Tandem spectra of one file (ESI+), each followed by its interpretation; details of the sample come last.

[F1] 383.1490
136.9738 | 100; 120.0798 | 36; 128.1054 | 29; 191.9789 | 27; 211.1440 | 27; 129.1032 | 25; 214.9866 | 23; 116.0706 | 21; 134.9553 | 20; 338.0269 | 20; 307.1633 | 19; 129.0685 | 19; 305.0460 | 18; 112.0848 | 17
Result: Fragments with one fitting formula: 129.1032 C6H13N2O+, 116.0706 C5H10NO2+. It comes off at 4.0 min.

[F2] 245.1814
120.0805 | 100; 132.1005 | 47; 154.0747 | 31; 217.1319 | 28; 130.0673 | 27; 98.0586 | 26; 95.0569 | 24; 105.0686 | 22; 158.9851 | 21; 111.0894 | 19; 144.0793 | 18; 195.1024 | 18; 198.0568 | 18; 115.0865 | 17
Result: No confident match or formula. It comes off at 4.0 min.

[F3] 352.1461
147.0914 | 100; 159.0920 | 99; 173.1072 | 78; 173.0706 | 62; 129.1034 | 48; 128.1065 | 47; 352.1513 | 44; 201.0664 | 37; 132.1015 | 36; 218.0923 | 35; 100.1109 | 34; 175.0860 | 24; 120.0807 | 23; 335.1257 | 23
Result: [M+H]+ of C16H21N3O6; best candidate, uncertain: Cc1cc2nc(C(N)=O)c(=O)n(CC(O)C(O)C(O)CO)c2cc1C. It comes off at 4.1 min.
Ranked candidates for C16H21N3O6 [M+H]+: Cc1cc2nc(C(N)=O)c(=O)n(CC(O)C(O)C(O)CO)c2cc1C, p=59% | Cc1ccc2nc(C(N)=O)c(=O)n(CC(O)C(O)C(O)CO)c2c1C, p=8% | something else, p=33%
Peak assignments: m/z 352.1513 C16H22N3O6+ (precursor) | m/z 335.1257 C16H19N2O6+ | m/z 218.0923 C11H12N3O2+ | m/z 201.0664 C11H9N2O2+ | m/z 175.0860 C10H11N2O+ | m/z 173.1072 C11H13N2+ | m/z 173.0706 C10H9N2O+ | m/z 159.0920 C10H11N2+ | m/z 147.0914 C9H11N2+ | m/z 132.1015 C6H14NO2+ | m/z 129.1034 C6H13N2O+ | m/z 128.1065 C7H14NO+ | m/z 120.0807 C8H10N+ | m/z 100.1109 C6H14N+

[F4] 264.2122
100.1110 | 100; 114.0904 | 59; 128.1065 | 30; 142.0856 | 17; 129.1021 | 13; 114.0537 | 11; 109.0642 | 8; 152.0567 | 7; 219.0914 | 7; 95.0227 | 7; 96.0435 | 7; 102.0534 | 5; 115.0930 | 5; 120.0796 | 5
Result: Fragments with one fitting formula: 100.1110 C6H14N+. Candidate ion formulas, none certain: C13H30NO4+, score 0.08. It comes off at 4.1 min.

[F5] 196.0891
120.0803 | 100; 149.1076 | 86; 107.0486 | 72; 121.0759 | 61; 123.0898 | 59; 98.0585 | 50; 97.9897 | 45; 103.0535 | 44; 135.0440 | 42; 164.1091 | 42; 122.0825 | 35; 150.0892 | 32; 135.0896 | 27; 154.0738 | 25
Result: Candidate ion formulas, none certain: C9H14N3S+, score 0.29. It comes off at 4.2 min.

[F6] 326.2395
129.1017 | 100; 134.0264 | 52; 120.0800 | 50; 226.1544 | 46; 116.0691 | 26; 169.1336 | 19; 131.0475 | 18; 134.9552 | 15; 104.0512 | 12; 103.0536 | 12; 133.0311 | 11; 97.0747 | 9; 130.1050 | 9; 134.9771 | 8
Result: Fragments with one fitting formula: 116.0691 C5H10NO2+. It comes off at 4.3 min.

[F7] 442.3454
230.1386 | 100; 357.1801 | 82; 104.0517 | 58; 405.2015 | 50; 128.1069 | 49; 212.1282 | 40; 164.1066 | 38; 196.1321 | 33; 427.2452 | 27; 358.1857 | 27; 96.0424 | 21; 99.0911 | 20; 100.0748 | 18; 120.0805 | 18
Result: Fragments with one fitting formula: 99.0911 C5H11N2+. It comes off at 4.3 min.

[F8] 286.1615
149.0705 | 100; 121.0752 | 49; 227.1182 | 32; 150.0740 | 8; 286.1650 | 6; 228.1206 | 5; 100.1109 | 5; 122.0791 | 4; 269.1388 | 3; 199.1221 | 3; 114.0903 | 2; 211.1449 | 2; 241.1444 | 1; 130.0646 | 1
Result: Ion formula probably C15H20N5O+. A better scan would help confirm this. It comes off at 4.4 min.
Peak assignments: m/z 286.1650 C15H20N5O+ (precursor) | m/z 227.1182 C14H15N2O+ | m/z 149.0705 C8H9N2O+ | m/z 121.0752 C7H9N2+ | m/z 100.1109 C6H14N+

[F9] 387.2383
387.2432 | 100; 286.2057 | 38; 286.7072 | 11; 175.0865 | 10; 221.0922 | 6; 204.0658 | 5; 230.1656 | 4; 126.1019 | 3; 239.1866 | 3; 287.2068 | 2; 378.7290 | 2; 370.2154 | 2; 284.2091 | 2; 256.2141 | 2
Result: Candidate ion formulas, none certain: C18H35N4O3S+, score 0.11. It comes off at 4.4 min.

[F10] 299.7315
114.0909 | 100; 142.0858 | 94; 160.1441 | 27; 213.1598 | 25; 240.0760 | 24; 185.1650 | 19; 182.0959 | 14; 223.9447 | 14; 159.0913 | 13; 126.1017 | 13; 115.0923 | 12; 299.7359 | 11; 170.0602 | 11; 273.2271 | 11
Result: Not annotated. It comes off at 4.4 min.

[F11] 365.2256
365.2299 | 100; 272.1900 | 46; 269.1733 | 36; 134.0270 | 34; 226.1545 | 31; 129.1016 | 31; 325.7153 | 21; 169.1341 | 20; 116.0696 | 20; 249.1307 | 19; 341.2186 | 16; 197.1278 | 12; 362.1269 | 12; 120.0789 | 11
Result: Fragments with one fitting formula: 116.0696 C5H10NO2+. It comes off at 4.4 min.

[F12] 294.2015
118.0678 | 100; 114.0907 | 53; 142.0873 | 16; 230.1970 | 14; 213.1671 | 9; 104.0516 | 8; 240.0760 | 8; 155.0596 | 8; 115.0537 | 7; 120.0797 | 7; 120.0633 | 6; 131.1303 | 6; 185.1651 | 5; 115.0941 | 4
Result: Fragments with one fitting formula: 142.0873 C7H12NO2+, 120.0633 C4H10NO3+. It comes off at 4.4 min.

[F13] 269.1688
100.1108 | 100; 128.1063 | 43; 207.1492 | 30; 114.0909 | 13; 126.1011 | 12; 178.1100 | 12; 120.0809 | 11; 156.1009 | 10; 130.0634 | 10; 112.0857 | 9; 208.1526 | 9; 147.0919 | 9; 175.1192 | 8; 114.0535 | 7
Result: Fragments with one fitting formula: 100.1108 C6H14N+. It comes off at 4.4 min.

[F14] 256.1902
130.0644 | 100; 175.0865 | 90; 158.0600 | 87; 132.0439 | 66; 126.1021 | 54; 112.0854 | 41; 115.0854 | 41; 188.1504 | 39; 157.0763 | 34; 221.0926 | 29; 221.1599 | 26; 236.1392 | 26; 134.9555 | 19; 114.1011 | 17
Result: Unassigned. It comes off at 4.5 min.

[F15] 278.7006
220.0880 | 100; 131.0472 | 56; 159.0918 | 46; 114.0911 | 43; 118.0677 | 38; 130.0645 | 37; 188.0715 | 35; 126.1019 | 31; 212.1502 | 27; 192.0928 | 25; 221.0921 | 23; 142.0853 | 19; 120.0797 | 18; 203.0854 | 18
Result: Not annotated. It comes off at 4.5 min.

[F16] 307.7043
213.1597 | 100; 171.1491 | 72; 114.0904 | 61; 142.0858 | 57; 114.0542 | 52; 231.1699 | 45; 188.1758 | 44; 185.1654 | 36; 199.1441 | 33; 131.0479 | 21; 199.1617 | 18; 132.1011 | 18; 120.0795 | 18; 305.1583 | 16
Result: No annotation. It comes off at 4.5 min.

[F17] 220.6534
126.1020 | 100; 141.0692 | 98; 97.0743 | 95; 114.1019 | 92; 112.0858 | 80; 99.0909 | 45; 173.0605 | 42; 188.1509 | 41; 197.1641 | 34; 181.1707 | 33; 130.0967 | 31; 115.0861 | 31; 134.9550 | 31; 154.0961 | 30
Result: No annotation. It comes off at 4.6 min.

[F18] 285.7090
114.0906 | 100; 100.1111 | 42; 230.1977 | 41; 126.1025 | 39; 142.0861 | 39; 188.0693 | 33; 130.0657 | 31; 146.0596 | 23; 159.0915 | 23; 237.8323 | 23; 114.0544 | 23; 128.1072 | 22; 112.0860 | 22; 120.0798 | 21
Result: Not annotated. It comes off at 4.6 min.

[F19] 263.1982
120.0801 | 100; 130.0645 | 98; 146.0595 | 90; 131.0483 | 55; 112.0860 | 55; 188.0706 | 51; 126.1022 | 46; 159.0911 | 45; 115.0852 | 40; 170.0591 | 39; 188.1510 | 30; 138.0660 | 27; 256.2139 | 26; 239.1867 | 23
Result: Fragments with one fitting formula: 115.0852 C5H11N2O+. It comes off at 4.7 min.

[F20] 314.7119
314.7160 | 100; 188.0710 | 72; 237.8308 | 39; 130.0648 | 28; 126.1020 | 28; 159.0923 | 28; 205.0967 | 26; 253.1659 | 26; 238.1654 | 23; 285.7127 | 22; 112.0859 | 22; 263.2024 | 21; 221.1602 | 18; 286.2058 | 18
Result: Not annotated. It comes off at 4.7 min.

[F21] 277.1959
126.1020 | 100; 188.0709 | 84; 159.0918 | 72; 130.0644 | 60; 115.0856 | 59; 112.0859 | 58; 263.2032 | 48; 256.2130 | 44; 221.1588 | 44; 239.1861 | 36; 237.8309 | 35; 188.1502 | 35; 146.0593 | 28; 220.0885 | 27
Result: Fragments with one fitting formula: 115.0856 C5H11N2O+. It comes off at 4.7 min.

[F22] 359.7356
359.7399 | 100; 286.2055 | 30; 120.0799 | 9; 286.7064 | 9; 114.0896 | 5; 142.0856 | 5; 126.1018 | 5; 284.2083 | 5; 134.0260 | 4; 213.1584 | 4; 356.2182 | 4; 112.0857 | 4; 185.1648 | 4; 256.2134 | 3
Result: Unknown. It comes off at 4.8 min.

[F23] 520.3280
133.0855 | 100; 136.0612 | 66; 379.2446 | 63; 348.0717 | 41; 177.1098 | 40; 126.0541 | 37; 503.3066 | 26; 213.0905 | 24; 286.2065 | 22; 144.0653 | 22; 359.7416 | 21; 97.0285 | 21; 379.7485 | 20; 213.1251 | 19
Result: Ion formula probably C22H50NO12+. It comes off at 4.8 min.
Peak assignments: m/z 503.3066 C22H47O12+ | m/z 213.1251 C15H17O+ | m/z 213.0905 C14H13O2+ | m/z 177.1098 C8H17O4+ | m/z 133.0855 C6H13O3+ | m/z 97.0285 C5H5O2+

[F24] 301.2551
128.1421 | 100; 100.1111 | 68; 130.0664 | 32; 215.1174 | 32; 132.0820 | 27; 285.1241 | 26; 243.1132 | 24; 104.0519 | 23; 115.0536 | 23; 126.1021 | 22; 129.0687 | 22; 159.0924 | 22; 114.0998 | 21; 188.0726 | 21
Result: Fragments with one fitting formula: 128.1421 C8H18N+, 100.1111 C6H14N+. It comes off at 4.8 min.

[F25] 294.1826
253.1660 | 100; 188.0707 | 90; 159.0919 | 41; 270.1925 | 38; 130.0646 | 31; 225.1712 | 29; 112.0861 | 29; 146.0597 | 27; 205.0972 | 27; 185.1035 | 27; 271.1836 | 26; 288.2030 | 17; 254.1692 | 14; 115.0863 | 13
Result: Fragments with one fitting formula: 115.0863 C5H11N2O+. It comes off at 4.9 min.

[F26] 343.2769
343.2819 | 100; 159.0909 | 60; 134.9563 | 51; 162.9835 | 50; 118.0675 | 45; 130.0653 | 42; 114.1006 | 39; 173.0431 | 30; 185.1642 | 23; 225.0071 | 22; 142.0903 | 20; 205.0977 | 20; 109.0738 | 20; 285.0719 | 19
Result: Ion formula probably C16H35N6O2+. A better scan would help confirm this. It comes off at 5.0 min.

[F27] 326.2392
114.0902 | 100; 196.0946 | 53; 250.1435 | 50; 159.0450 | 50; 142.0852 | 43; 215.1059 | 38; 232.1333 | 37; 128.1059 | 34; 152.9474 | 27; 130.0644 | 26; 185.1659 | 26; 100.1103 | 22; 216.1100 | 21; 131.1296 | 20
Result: Fragments with one fitting formula: 131.1296 C5H15N4+, 100.1103 C6H14N+. It comes off at 5.0 min.

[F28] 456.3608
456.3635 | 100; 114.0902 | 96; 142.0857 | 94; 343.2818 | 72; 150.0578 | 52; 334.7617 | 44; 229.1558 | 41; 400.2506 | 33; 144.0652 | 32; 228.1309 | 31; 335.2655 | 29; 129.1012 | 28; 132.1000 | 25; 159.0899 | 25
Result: No confident match or formula. It comes off at 5.0 min.

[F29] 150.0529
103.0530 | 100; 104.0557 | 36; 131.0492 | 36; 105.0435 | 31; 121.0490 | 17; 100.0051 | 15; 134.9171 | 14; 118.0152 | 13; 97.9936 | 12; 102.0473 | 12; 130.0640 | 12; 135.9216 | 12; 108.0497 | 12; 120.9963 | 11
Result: Ion formula probably C8H8NO2+. A better scan would help confirm this. Much of the strong signal is not assigned to this ion. It comes off at 5.1 min.

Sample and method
Source: Photorhabdus or Xenorhabdus
MS platform: impact
Preparation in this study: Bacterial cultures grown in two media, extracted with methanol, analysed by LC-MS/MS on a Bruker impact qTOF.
Material: bacterial culture extract
Extract: methanol
Method: Bruker impact qTOF LC-MS/MS
Dataset: PhotoXeno Thai screen
Repository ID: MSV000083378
